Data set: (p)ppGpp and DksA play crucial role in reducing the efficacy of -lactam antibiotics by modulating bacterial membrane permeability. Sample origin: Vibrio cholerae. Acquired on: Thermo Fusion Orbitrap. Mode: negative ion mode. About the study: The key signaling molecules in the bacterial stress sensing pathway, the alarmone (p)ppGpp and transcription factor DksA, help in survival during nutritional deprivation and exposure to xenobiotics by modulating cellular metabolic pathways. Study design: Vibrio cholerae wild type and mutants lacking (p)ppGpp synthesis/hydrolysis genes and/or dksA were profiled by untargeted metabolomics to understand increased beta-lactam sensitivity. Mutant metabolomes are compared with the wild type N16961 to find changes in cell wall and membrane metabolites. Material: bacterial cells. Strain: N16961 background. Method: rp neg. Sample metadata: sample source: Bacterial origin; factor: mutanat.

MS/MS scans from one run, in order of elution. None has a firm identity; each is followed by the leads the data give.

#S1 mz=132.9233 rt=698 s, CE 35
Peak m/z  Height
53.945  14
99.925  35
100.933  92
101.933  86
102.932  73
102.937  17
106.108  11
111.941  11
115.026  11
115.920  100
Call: Likely inorganic or metal-containing ion. (p = 0.80)

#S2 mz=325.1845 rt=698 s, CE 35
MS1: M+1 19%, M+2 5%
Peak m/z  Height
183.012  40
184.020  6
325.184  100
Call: [M-H]- of C18H30O3S; a weak lead is 4-dodecan-6-ylbenzenesulfonic acid, CCCCCCC(CCCCC)c1ccc(S(=O)(=O)O)cc1 or something close to it. Likely class: Benzene and substituted derivatives. (p = 0.52).
Chance of each structure for C18H30O3S [M-H]-: 4-dodecan-3-ylbenzenesulfonic acid, CCCCCCCCCC(CC)c1ccc(S(=O)(=O)O)cc1: 30%; 4-dodecan-2-ylbenzenesulfonic acid, CCCCCCCCCCC(C)c1ccc(S(=O)(=O)O)cc1: 9%; 4-dodecan-6-ylbenzenesulfonic acid, CCCCCCC(CCCCC)c1ccc(S(=O)(=O)O)cc1: 3%; 4-(4,6,8-trimethylnonan-3-yl)benzenesulfonic acid, CCC(c1ccc(S(=O)(=O)O)cc1)C(C)CC(C)CC(C)C: 3%; not listed: 55%
Fragment ions: 325.184: C18H29O3S- (precursor); 184.020: C8H8O3S-•; 183.012: C8H7O3S-

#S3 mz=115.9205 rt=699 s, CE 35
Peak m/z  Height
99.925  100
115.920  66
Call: Likely inorganic or metal-containing ion. A better scan would help confirm this. (p = 0.78)

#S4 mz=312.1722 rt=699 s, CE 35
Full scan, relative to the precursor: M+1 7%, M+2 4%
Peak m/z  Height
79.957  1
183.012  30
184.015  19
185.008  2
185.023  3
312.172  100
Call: Ion C17H27O3S-, likely [M-H]- of C17H28O3S; structure open. Likely class: Benzene and substituted derivatives. The selected precursor is its M+1 isotope peak. (p = 0.93)

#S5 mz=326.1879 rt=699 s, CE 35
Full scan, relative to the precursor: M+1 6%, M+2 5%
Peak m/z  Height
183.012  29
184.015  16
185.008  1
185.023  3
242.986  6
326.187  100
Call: [M-H]- of C18H30O3S; a weak lead is 4-dodecan-6-ylbenzenesulfonic acid, CCCCCCC(CCCCC)c1ccc(S(=O)(=O)O)cc1 or something close to it. Likely class: Benzene and substituted derivatives. The selected precursor is its M+1 isotope peak. (p = 0.51)

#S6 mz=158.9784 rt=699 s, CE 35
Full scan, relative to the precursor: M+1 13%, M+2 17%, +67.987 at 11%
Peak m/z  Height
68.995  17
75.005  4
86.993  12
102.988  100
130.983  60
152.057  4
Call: Likely magnesium adduct ion: MgC3H3O6-. (p = 0.86)

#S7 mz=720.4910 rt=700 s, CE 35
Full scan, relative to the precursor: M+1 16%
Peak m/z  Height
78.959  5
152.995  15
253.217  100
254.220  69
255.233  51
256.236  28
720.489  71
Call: Tentative composition C38H72O10P-.

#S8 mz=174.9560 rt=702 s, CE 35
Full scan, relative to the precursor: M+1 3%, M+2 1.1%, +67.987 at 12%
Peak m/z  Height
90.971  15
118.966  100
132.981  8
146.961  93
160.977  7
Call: Likely calcium adduct ion: CaC3H3O6-. (p = 0.89)

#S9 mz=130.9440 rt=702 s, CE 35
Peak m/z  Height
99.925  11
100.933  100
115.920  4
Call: Likely inorganic or metal-containing ion. (p = 0.80)

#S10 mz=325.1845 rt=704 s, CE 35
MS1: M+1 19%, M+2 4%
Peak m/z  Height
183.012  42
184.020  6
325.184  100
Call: [M-H]- of C18H30O3S; a weak lead is 4-dodecan-6-ylbenzenesulfonic acid, CCCCCCC(CCCCC)c1ccc(S(=O)(=O)O)cc1 or something close to it. Likely class: Benzene and substituted derivatives. (p = 0.52).
Chance of each structure for C18H30O3S [M-H]-: 4-dodecan-3-ylbenzenesulfonic acid, CCCCCCCCCC(CC)c1ccc(S(=O)(=O)O)cc1: 30%; 4-dodecan-2-ylbenzenesulfonic acid, CCCCCCCCCCC(C)c1ccc(S(=O)(=O)O)cc1: 9%; 4-dodecan-6-ylbenzenesulfonic acid, CCCCCCC(CCCCC)c1ccc(S(=O)(=O)O)cc1: 3%; 4-(4,6,8-trimethylnonan-3-yl)benzenesulfonic acid, CCC(c1ccc(S(=O)(=O)O)cc1)C(C)CC(C)CC(C)C: 3%; not listed: 55%
Fragment ions: 325.184: C18H29O3S- (precursor); 184.020: C8H8O3S-•; 183.012: C8H7O3S-

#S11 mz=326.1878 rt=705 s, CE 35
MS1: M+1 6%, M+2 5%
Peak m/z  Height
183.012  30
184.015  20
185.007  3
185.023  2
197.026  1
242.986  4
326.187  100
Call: [M-H]- of C18H30O3S; a weak lead is 4-dodecan-6-ylbenzenesulfonic acid, CCCCCCC(CCCCC)c1ccc(S(=O)(=O)O)cc1 or something close to it. Likely class: Benzene and substituted derivatives. The selected precursor is its M+1 isotope peak. (p = 0.51)

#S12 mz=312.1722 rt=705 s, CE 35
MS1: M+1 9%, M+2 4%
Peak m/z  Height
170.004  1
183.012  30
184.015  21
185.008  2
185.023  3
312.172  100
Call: Ion C17H27O3S-, likely [M-H]- of C17H28O3S; structure open. Likely class: Benzene and substituted derivatives. The selected precursor is its M+1 isotope peak. (p = 0.93)

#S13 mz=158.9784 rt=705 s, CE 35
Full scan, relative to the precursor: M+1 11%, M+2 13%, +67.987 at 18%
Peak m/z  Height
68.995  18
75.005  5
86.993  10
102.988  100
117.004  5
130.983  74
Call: Likely magnesium adduct ion: MgC3H3O6-. (p = 0.86)

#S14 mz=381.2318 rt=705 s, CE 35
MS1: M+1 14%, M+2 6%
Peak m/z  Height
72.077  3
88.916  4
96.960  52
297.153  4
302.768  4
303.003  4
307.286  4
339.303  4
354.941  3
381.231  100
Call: [M-H]- of C18H38O6S; a weak lead is 2-(2-tetradecoxyethoxy)ethyl hydrogen sulfate, CCCCCCCCCCCCCCOCCOCCOS(=O)(=O)O or something close to it. Likely class: Organic sulfuric acids and derivatives. A better scan would help confirm this. (p = 0.54).
Chance of each structure for C18H38O6S [M-H]-: 2-(2-tetradecoxyethoxy)ethyl hydrogen sulfate, CCCCCCCCCCCCCCOCCOCCOS(=O)(=O)O: 54%; not listed: 46%
Fragment ions: 381.231: C18H37O6S- (precursor); 297.153: C16H25O3S- (loss of C2H12O3); 96.960: HO4S-

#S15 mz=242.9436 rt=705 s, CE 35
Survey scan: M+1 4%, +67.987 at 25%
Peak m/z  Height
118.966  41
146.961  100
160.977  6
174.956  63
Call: Likely inorganic or metal-containing ion. A better scan would help confirm this. (p = 0.78)

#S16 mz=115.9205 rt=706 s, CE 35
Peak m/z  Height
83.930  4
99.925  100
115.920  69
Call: Likely inorganic or metal-containing ion. (p = 0.65)

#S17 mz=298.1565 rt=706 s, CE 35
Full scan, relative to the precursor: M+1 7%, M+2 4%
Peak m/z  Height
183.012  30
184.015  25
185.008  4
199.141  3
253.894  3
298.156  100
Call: Ion C16H25O3S-, likely [M-H]- of C16H26O3S; structure open. Likely class: Benzene and substituted derivatives. The selected precursor is its M+1 isotope peak. (p = 0.93)

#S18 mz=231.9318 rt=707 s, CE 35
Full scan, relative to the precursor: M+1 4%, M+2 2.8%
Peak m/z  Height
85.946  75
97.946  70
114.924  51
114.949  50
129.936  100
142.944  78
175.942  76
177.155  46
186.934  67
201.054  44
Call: Likely inorganic or metal-containing ion. (p = 0.80)

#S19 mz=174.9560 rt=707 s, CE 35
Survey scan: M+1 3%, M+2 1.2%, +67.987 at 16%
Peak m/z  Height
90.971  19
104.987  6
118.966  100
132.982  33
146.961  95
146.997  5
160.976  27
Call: Likely calcium adduct ion: CaC3H3O6-. (p = 0.89)

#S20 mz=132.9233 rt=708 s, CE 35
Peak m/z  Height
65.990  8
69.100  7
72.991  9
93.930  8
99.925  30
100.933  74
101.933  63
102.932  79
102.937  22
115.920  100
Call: Likely inorganic or metal-containing ion. (p = 0.80)

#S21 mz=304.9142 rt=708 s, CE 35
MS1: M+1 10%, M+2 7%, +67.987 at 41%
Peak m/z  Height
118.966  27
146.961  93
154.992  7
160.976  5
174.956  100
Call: Likely inorganic or metal-containing ion. (p = 0.80)

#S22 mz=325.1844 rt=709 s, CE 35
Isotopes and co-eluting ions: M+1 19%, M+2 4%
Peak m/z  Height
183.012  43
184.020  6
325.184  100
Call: [M-H]- of C18H30O3S; a weak lead is 4-dodecan-6-ylbenzenesulfonic acid, CCCCCCC(CCCCC)c1ccc(S(=O)(=O)O)cc1 or something close to it. Likely class: Benzene and substituted derivatives. (p = 0.52).
Chance of each structure for C18H30O3S [M-H]-: 4-dodecan-3-ylbenzenesulfonic acid, CCCCCCCCCC(CC)c1ccc(S(=O)(=O)O)cc1: 30%; 4-dodecan-2-ylbenzenesulfonic acid, CCCCCCCCCCC(C)c1ccc(S(=O)(=O)O)cc1: 9%; 4-dodecan-6-ylbenzenesulfonic acid, CCCCCCC(CCCCC)c1ccc(S(=O)(=O)O)cc1: 3%; 4-(4,6,8-trimethylnonan-3-yl)benzenesulfonic acid, CCC(c1ccc(S(=O)(=O)O)cc1)C(C)CC(C)CC(C)C: 3%; not listed: 55%
Fragment ions: 325.184: C18H29O3S- (precursor); 184.020: C8H8O3S-•; 183.012: C8H7O3S-
